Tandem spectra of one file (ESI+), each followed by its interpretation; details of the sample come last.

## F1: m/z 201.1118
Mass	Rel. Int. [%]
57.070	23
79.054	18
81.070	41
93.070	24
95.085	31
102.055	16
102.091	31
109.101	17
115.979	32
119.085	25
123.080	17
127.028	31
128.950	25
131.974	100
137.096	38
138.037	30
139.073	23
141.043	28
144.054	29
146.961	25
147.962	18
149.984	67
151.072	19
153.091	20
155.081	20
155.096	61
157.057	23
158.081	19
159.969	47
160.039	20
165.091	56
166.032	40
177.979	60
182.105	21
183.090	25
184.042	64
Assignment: Composition C10H17O4+; not identified further. A better scan would help confirm this. Eluted at 1.4 min.

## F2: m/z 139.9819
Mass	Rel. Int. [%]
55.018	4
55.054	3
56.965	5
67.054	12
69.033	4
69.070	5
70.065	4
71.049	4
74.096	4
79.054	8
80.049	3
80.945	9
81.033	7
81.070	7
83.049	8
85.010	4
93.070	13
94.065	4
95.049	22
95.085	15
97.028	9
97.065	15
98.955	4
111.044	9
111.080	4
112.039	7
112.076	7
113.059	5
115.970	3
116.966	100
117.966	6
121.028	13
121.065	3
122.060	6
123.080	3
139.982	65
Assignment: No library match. No formula scored well. Eluted at 1.4 min.

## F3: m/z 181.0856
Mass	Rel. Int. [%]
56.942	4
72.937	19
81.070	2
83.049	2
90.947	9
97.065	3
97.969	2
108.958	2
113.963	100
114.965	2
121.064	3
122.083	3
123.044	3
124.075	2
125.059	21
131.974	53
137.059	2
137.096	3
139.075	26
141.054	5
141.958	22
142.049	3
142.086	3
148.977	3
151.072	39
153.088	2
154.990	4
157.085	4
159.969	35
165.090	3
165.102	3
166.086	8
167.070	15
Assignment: Composition C10H13O3+; not identified further. Some main peaks are unassigned, so the spectrum may be mixed. Eluted at 1.4 min.

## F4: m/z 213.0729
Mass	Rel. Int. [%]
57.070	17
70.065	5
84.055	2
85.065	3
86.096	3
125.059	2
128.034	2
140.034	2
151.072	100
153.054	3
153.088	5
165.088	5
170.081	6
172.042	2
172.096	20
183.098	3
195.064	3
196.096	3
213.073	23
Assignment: Best ion formula, uncertain: C8H14NaO5+. This ion alone may not settle the call. Estimated probability 0.67. Eluted at 1.3 min.
Peak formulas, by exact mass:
m/z 213.073 precursor
m/z 151.072 C7H12NaO2+
m/z 57.070 C4H9+

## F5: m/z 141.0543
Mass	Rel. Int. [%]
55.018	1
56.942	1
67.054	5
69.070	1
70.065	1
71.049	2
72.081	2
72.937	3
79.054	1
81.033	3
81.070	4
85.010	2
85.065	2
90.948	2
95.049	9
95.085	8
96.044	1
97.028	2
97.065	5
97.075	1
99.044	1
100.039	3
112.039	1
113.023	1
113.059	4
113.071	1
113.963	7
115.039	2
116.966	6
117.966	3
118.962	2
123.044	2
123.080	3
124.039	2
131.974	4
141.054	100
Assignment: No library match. No formula scored well. Precursor loses CO to 113.059, CO2 to 97.065, CH2O2 to 95.049, C2H2O3 to 67.054. Fragments with one fitting formula: 123.044 C7H7O2+, 115.039 C5H7O3+, 113.059 C6H9O2+, 113.023 C5H5O3+, 112.039 C5H6NO2+, 100.039 C4H6NO2+, 99.044 C5H7O2+, 97.065 C6H9O+, 97.028 C5H5O2+, 96.044 C5H6NO+, 95.049 C6H7O+, 85.065 C5H9O+, 81.070 C6H9+, 81.033 C5H5O+, 79.054 C6H7+, 71.049 C4H7O+, 69.070 C5H9+, 67.054 C5H7+, 55.018 C3H3O+. Eluted at 1.3 min.

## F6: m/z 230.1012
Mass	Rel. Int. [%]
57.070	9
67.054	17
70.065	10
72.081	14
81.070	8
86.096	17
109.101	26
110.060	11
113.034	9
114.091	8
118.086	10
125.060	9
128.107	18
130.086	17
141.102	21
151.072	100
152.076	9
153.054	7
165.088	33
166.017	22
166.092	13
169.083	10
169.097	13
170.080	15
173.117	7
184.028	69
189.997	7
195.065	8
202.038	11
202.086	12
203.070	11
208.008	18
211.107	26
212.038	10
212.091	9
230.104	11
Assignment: Composition C10H16NO5+; not identified further. A better scan would help confirm this. Some main peaks are unassigned, so the spectrum may be mixed. Eluted at 1.3 min.

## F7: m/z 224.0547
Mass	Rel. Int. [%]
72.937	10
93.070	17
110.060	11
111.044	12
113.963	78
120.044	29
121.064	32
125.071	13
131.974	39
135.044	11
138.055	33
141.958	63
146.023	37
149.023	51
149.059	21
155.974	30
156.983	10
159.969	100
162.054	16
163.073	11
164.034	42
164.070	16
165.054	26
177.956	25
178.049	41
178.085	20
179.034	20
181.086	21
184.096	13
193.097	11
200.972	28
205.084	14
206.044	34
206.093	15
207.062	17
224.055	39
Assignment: Composition C10H10NO5+; not identified further. Eluted at 1.4 min.

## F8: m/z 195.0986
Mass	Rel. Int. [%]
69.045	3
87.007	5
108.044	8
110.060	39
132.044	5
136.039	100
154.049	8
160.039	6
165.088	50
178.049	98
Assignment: Best ion formula, uncertain: C9H16NaO3+. A better scan would help confirm this. Some main peaks are unassigned, so the spectrum may be mixed. Eluted at 1.3 min.

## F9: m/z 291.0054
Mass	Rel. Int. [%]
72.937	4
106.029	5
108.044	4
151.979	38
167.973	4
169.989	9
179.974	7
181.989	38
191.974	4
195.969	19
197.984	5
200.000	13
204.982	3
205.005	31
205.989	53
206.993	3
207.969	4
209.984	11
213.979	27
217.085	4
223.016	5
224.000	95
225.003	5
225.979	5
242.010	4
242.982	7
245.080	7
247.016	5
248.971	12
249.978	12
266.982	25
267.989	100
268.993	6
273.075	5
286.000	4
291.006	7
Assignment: Likely iron adduct ion: FeC11H11N2O4+. Estimated probability 0.90. Eluted at 1.3 min.

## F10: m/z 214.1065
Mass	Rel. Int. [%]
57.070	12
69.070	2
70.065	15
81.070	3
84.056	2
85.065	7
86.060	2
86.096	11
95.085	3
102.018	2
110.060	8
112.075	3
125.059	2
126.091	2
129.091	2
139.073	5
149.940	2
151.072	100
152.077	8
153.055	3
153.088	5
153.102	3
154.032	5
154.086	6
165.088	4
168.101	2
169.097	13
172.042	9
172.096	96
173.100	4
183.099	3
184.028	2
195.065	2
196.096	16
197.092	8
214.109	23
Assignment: Composition C10H16NO4+; not identified further. Estimated probability 1.00. Eluted at 1.3 min.
Peak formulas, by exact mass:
m/z 214.109 precursor
m/z 196.096 C10H14NO3+
m/z 172.096 C8H14NO3+
m/z 154.086 C8H12NO2+
m/z 110.060 C6H8NO+
m/z 86.096 C5H12N+
m/z 85.065 C5H9O+
m/z 70.065 C4H8N+
m/z 57.070 C4H9+

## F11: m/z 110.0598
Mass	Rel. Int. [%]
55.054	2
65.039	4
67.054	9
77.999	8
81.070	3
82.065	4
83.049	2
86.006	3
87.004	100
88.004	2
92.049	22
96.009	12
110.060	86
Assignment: Likely formula C6H7NO ([M+H]+, ion C6H8NO+). Some main peaks are unassigned, so the spectrum may be mixed. Eluted at 1.4 min.

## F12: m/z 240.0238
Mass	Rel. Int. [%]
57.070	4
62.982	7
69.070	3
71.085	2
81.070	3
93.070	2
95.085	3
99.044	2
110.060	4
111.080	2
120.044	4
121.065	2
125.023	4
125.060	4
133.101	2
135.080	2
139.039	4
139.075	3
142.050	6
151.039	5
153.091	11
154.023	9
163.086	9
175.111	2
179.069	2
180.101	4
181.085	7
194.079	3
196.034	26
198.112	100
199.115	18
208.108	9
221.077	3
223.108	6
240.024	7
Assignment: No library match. No formula scored well. Precursor loses CO2 to 196.034. Eluted at 1.3 min.

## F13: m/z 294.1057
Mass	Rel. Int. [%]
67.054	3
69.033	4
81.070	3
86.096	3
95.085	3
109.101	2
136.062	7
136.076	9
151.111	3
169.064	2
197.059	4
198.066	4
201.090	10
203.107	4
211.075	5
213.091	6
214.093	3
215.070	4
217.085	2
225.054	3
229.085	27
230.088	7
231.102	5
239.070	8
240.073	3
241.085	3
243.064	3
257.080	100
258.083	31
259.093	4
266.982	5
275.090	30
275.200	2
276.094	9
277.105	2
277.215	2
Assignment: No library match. No formula scored well. Fragments with one fitting formula: 136.076 C8H10NO+, 136.062 C5H6N5+. Eluted at 1.3 min.

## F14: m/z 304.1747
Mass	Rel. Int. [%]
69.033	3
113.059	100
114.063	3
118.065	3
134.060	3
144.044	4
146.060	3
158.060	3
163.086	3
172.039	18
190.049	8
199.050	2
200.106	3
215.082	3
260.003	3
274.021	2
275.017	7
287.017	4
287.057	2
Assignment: [M+NH4]+ of C14H22O6, probably C=C(C)C(=O)OCCOCCOCCOC(=O)C(=C)C. Estimated probability 0.71. Eluted at 1.3 min.
Candidates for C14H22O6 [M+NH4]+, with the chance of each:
C=C(C)C(=O)OCCOCCOCCOC(=O)C(=C)C (0.71)
none of these (0.29)
Peak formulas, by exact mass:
m/z 113.059 C6H9O2+

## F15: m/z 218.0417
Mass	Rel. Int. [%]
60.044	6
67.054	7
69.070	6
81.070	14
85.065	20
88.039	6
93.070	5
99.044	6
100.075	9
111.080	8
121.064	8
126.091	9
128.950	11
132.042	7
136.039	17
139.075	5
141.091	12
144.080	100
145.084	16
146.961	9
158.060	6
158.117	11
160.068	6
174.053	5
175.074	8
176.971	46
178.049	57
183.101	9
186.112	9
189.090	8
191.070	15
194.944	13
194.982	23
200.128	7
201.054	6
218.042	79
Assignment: Likely formula C9H9NO4 ([M+Na]+, ion C9H9NNaO4+). Eluted at 1.4 min.

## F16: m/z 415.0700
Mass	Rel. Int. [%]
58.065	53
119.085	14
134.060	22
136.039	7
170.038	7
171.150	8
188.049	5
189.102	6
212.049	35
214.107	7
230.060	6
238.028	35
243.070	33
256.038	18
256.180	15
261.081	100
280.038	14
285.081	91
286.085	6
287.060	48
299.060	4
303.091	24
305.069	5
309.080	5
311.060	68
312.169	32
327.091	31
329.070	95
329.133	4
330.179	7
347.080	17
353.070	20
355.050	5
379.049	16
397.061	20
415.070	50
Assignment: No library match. No formula scored well. Precursor loses H2O to 397.061, 2 H2O to 379.049, C3H2O3 to 329.070. Fragments with one fitting formula: 119.085 C9H11+, 58.065 C3H8N+. Eluted at 1.4 min.

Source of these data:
Source: Alternaria
Instrument: Q Exactive
Study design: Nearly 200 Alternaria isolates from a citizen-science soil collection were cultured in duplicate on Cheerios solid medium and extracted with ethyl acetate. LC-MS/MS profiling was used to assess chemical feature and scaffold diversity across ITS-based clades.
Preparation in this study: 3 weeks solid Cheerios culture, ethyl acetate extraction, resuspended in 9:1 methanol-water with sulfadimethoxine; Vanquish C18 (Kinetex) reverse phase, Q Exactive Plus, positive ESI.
Material: fungal culture extract
Method: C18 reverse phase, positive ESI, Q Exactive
Time: 3 weeks
Extract: ethyl acetate
Project: Chemical and Genetic Fungal Diversity
Accession: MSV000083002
